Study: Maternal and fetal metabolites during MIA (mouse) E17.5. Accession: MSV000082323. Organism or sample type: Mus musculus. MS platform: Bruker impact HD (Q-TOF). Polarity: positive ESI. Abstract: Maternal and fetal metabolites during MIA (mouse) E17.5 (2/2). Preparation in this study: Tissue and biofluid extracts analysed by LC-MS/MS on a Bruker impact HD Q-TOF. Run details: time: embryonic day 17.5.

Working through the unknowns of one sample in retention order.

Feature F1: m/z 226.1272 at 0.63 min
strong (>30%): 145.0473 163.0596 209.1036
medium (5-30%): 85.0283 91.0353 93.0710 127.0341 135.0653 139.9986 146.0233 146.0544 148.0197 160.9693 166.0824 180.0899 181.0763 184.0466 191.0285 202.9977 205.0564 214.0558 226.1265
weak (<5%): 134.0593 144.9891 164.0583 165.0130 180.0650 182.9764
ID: Ion formula probably C8H20NO6+. This scan alone may not settle the call.

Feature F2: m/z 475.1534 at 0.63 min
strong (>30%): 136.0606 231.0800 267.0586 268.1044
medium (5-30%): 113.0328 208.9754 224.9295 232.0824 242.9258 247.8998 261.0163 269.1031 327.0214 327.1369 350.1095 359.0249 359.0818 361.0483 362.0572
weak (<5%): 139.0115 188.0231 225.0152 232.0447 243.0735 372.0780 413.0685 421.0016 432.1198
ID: Tentative formulas, best first: C19H27N2O12+ 0.17.

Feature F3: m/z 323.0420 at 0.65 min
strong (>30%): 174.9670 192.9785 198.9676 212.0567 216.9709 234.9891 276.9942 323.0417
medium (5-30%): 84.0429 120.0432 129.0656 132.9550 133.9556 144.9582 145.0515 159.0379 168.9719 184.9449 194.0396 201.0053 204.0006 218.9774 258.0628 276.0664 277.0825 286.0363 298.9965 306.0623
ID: No annotation.

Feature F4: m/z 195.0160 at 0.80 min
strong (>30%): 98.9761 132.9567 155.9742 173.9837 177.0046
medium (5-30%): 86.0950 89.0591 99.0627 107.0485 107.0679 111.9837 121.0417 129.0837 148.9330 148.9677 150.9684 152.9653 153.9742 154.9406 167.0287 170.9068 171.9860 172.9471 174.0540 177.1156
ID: Reads as inorganic or metal-containing ion. Confidence 0.65.

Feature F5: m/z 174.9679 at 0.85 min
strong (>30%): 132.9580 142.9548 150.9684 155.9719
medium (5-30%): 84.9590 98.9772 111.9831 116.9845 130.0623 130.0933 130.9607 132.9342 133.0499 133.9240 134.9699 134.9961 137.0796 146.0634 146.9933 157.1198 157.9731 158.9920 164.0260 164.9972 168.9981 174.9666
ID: Reads as inorganic or metal-containing ion. Confidence 0.65.

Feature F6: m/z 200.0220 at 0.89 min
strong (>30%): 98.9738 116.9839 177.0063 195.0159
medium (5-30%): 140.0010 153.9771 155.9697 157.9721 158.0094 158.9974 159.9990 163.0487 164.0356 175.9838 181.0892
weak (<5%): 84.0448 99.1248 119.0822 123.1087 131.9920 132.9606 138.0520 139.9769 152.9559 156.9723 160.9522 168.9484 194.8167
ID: Likely calcium adduct ion: CaC6H10NO4+. Confidence 0.97.

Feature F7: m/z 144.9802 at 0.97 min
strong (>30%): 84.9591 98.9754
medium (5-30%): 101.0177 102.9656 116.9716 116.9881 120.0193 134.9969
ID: Reads as inorganic or metal-containing ion. Confidence 0.80.

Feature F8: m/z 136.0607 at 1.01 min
strong (>30%): 136.0611 [C4H10NO4+ (precursor)]
medium (5-30%): 119.0337 [C4H7O4+ (NH3 lost)]
weak (<5%): 80.0561 107.0009 116.9837 118.0668 120.0316 132.0087
ID: Ion formula probably C4H10NO4+. Confidence 0.78.

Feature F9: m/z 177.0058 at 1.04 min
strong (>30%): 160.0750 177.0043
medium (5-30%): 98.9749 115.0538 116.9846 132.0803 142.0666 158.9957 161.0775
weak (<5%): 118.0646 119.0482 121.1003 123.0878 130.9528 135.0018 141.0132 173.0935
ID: Reads as inorganic or metal-containing ion. This scan alone may not settle the call. Confidence 0.77.

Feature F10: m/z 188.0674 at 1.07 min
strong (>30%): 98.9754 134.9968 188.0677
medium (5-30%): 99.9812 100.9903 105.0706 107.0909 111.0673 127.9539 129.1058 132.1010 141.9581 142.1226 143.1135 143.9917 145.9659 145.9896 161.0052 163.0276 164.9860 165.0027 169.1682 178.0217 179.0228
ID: Ion formula probably C9H11NNaO2+. Another ion of the same compound would help confirm this. Much of the strong signal is not assigned to this ion.

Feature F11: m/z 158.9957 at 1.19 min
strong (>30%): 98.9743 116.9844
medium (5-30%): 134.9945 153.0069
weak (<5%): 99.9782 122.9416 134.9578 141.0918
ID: Reads as inorganic or metal-containing ion. Confidence 0.80.

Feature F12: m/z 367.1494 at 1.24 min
strong (>30%): 230.0804 [C13H12NO3+ (C4H11NO4 lost)] 367.1498 [C17H23N2O7+ (precursor)]
medium (5-30%): 118.0886 130.0615 144.0799 [C10H10N+] 145.0644 [C10H9O+] 166.0829 167.0721 [C12H9N+•] 170.0594 [C11H8NO+ (C6H15NO6 lost)] 172.0742 [C11H10NO+ (C6H13NO6 lost)] 180.0823 182.0341 182.0571 [C9H10O4+•] 185.0761 [C4H13N2O6+ (C13H10O lost)] 188.0683 [C11H10NO2+ (C6H13NO5 lost)] 197.0755 [C5H13N2O6+ (C12H10O lost)] 202.0892 205.0900 222.0416 228.0664 247.1049 [C13H15N2O3+ (C4H8O4 lost)] 254.0807 [C15H12NO3+ (C2H11NO4 lost)] 271.0914 [C11H15N2O6+ (C6H8O lost)] 304.0161 321.0916 331.1270 [C17H19N2O5+ (2 H2O lost)] 332.1132 364.1558
ID: Tentatively Tryptophan 2-C-mannoside, NC(Cc1c(C2OC(CO)C(O)C(O)C2O)[nH]c2ccccc12)C(=O)O or a related isomer (C17H22N2O7, [M+H]+). This scan alone may not settle the call. Confidence 0.62.
Chance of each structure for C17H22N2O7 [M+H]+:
- Tryptophan 2-C-mannoside, NC(Cc1c(C2OC(CO)C(O)C(O)C2O)[nH]c2ccccc12)C(=O)O 34%
- O=C(O)C1Cc2c([nH]c3ccccc23)C(C(O)C(O)C(O)C(O)CO)N1 8%
- something else 58%

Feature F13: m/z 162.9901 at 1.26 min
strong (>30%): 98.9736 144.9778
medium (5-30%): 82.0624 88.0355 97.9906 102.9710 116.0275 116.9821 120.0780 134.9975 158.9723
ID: Reads as inorganic or metal-containing ion. Confidence 0.80.

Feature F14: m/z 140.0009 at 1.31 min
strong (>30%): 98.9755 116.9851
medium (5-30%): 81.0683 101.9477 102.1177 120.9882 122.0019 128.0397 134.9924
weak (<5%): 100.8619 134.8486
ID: Reads as inorganic or metal-containing ion. Confidence 0.80.

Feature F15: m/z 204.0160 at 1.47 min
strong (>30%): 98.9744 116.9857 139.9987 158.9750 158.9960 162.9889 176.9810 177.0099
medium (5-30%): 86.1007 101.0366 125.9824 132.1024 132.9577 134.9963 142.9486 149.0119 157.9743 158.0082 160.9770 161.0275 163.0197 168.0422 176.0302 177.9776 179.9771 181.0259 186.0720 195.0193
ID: Losses from the precursor: C2H6O to 157.9743, CH2O2 + H2O to 139.9987.

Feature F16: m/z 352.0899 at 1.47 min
strong (>30%): 112.0508
medium (5-30%): 112.0321 113.0523 113.8740 126.0212 143.9730 159.0839 182.0777 183.2151 195.0025 200.9428 206.9939 208.0693 [C9H10N3O3+ (C2H9O5P lost)] 245.9489 276.0100 279.1243 285.0886 286.9065 290.9513 291.0534 299.9657 302.9221 304.0186 309.9881 313.0981 333.2975 350.0949 352.0885 [C11H19N3O8P+ (precursor)]
ID: Ion formula probably C11H19N3O8P+. Confidence 0.58.
Chance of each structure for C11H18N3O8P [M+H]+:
- COP(=O)(OC)OCC1OC(n2ccc(N)nc2=O)C(O)C1O 23%
- CCOP(=O)(O)OCC1OC(n2ccc(N)nc2=O)C(O)C1O 9%
- CCOC1C(O)C(COP(=O)(O)O)OC1n1ccc(N)nc1=O 7%
- something else 61%

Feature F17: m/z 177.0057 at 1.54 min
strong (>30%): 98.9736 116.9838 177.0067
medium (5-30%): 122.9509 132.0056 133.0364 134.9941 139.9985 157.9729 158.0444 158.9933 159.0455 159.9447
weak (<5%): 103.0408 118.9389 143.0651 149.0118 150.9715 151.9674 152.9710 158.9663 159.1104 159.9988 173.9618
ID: Reads as inorganic or metal-containing ion. Confidence 0.80.

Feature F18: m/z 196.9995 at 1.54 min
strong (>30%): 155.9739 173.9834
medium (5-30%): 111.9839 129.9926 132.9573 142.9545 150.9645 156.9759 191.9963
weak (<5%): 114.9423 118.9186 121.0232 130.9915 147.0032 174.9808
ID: Reads as inorganic or metal-containing ion. Confidence 0.80.

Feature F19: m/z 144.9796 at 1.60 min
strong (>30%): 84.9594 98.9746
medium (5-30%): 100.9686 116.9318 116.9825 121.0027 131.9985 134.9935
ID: Reads as inorganic or metal-containing ion. Confidence 0.80.
